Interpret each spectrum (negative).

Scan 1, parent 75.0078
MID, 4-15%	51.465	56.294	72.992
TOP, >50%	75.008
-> Ion formula C2H3O3-; adduct and structure open. A better scan would help confirm this. Observed at 121 s. Collision energy 57.

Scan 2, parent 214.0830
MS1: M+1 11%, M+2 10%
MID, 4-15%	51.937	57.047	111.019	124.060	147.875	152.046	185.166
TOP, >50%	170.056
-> Likely formula C8H13N3O4 ([M-H]-, ion C8H12N3O4-). Estimated probability 0.85. Observed at 121 s. Collision energy 57.

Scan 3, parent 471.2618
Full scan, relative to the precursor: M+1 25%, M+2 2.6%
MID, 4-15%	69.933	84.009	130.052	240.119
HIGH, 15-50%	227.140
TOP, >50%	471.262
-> Tentative composition C25H35N4O5-. This ion alone may not settle the call. Estimated probability 0.58. Observed at 122 s. Collision energy 57.

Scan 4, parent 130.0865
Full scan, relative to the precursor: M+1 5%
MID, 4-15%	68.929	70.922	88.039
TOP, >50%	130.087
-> Neutral losses: C3H6 to 88.039. Tentative composition C6H12NO2-. May be an in-source fragment. Observed at 122 s. Collision energy 57.

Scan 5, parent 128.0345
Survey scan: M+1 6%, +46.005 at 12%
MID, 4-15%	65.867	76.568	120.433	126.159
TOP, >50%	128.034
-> Ion formula C5H6NO3-; adduct and structure open. A better scan would help confirm this. Observed at 122 s. Collision energy 57.

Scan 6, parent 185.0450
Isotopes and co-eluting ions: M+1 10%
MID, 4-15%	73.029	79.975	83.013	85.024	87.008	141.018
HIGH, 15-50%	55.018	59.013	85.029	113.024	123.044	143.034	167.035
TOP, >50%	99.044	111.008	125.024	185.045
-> Neutral losses: H2O to 167.035, C2H2O to 143.034, C2H4O2 to 125.024, C3H2O3 to 99.044. Tentative composition C8H9O5-. The call may need more than this one scan. Estimated probability 0.53. Observed at 123 s. Collision energy 57.

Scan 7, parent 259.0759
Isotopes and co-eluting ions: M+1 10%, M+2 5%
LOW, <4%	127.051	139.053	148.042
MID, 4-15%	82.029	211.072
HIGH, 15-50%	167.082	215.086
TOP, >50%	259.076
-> Neutral losses: CO2 to 215.086, CH4S to 211.072. Likely PyroGlu-Met, CSCCC(NC(=O)C1CCC(=O)N1)C(=O)O or a close isomer (C10H16N2O4S, [M-H]-). Likely class: Carboxylic acids and derivatives. Estimated probability 0.71. Observed at 123 s. Collision energy 57.
Chance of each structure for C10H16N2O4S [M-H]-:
  PyroGlu-Met, CSCCC(NC(=O)C1CCC(=O)N1)C(=O)O: 0.71
  other: 0.29

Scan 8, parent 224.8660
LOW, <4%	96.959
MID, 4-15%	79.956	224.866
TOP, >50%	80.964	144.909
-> Likely inorganic or metal-containing ion. Estimated probability 0.80. Observed at 123 s. Collision energy 57.

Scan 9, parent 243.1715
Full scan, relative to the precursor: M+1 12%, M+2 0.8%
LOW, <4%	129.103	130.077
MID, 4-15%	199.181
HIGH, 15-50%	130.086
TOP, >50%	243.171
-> Neutral losses: CO2 to 199.181. Likely formula C12H24N2O3 ([M-H]-, ion C12H23N2O3-). Likely class: Carboxylic acids and derivatives. Estimated probability 0.99. Observed at 124 s. Collision energy 57.
Chance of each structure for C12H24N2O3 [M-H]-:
  Leucylleucine, CC(C)CC(N)C(=O)NC(CC(C)C)C(=O)O: 0.30
  H-Leu-Ile-OH, CCC(C)C(NC(=O)C(N)CC(C)C)C(=O)O: 0.13
  H-Ile-Leu-OH, CCC(C)C(N)C(=O)NC(CC(C)C)C(=O)O: 0.05
  Isoleucylisoleucine, CCC(C)C(N)C(=O)NC(C(=O)O)C(C)CC: 0.04
  other: 0.48

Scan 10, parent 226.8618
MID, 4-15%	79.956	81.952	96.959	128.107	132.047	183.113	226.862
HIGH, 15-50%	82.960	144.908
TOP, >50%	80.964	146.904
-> Likely inorganic or metal-containing ion. Estimated probability 0.80. The spectrum may be mixed. Observed at 124 s. Collision energy 57.

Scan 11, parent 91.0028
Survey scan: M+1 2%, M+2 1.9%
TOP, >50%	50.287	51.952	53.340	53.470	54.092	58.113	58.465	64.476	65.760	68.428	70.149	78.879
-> Likely inorganic or metal-containing ion. Estimated probability 0.80. Observed at 124 s. Collision energy 57.

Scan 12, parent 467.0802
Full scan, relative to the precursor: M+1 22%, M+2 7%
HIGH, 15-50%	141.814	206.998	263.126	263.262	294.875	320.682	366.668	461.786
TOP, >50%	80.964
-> Likely inorganic or metal-containing ion. Estimated probability 0.65. Observed at 125 s. Collision energy 57.

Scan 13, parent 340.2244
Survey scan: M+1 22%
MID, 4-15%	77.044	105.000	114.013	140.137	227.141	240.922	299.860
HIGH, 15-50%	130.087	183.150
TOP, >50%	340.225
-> [M-H]- of C17H31N3O4; a weak lead is diprotin A, CCC(C)C(N)C(=O)N1CCCC1C(=O)NC(C(=O)O)C(C)CC or something close to it. Estimated probability 0.63. Observed at 125 s. Collision energy 57.
Chance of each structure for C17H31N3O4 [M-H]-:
  diprotin A, CCC(C)C(N)C(=O)N1CCCC1C(=O)NC(C(=O)O)C(C)CC: 0.48
  CCC(C)C(NC(=O)C1CCCN1C(=O)CNC(C)(C)C)C(=O)O: 0.04
  Leu-Pro-Ile, CCC(C)C(NC(=O)C1CCCN1C(=O)C(N)CC(C)C)C(=O)O: 0.04
  other: 0.44

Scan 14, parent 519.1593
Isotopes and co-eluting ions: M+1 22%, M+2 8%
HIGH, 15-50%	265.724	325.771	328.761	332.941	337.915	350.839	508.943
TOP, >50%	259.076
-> Ion formula C20H31N4O8S2-; adduct and structure open. This ion alone may not settle the call. Some main peaks are unassigned, so the spectrum may be mixed. Observed at 125 s. Collision energy 57.

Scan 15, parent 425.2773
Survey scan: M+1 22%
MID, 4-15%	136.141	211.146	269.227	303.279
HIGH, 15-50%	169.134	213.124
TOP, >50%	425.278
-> Tentative composition C21H37N4O5-. Likely class: Polypeptides. Estimated probability 0.85. Observed at 125 s. Collision energy 57.

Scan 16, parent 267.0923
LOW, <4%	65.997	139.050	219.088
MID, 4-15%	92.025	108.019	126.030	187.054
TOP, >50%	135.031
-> Tentative composition C11H15N4O2S-. Estimated probability 0.58. The spectrum may be mixed. Observed at 126 s. Collision energy 57.
Chance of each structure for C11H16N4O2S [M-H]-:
  CSCCC1NC(=O)C(Cc2cnc[nH]2)NC1=O (in silico): 0.14
  other: 0.86

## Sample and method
MS platform: Thermo Q Exactive HF hybrid Orbitrap
Preparation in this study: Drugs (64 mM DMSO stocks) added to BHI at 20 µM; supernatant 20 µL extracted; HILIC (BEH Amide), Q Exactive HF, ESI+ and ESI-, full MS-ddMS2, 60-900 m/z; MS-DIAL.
Material: bacterial growth medium
Medium: Brain Heart Infusion
Dose: 20 µM
Treatment: Clotrimazole
Run type: medium control
Data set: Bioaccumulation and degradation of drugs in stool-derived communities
